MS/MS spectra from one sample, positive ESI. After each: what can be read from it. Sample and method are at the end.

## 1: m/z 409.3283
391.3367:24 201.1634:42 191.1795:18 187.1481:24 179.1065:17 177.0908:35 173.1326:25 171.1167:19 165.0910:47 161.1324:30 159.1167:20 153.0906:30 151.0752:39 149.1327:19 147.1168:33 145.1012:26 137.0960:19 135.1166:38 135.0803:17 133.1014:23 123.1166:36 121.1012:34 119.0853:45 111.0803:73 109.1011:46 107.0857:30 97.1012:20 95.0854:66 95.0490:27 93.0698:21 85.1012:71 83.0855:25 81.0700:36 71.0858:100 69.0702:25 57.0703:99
Fragments with one fitting formula: 165.0910 C10H13O2+, 151.0752 C9H11O2+, 119.0853 C9H11+, 111.0803 C7H11O+, 109.1011 C8H13+, 95.0854 C7H11+, 85.1012 C6H13+, 71.0858 C5H11+. No confident formula. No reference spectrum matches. It comes off at 8.6 min.

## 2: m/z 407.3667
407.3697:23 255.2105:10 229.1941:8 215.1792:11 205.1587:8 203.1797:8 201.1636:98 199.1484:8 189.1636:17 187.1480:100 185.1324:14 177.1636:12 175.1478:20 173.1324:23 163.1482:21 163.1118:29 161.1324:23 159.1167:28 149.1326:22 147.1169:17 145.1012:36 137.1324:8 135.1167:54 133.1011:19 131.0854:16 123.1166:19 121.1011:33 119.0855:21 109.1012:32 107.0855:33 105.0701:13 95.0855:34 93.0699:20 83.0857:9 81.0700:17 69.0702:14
Main product ions: 201.1636 C15H21+, 187.1480 C14H19+, 135.1167 C10H15+. Ion formula probably C30H47+. (p = 0.56). It comes off at 8.6 min.
Chance of each structure for C30H46 [M+H]+: C=C1C(=CC=C2CCCC3(C)C2CCC3C(C)C=CC(C)C2CC2)CC(C)CC1C 0.09; C=C1CCC(C(=C)C)CC1=CC=C1CCCC2(C)C(CC=CC(C)C(C)C)CCC12 0.04; other 0.87

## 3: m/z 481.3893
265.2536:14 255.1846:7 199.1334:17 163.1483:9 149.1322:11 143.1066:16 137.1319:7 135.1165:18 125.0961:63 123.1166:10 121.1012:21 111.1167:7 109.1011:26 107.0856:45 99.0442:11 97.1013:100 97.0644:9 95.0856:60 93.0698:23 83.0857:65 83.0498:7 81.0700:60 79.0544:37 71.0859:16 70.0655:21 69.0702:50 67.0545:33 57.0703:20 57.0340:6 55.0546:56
Fragments with one fitting formula: 125.0961 C8H13O+, 107.0856 C8H11+, 97.1013 C7H13+, 95.0856 C7H11+, 83.0857 C6H11+, 81.0700 C6H9+, 69.0702 C5H9+, 55.0546 C4H7+. No confident formula. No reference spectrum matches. It comes off at 8.6 min.

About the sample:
Source given for the study: environmental samples
MS platform: Q Exactive
Study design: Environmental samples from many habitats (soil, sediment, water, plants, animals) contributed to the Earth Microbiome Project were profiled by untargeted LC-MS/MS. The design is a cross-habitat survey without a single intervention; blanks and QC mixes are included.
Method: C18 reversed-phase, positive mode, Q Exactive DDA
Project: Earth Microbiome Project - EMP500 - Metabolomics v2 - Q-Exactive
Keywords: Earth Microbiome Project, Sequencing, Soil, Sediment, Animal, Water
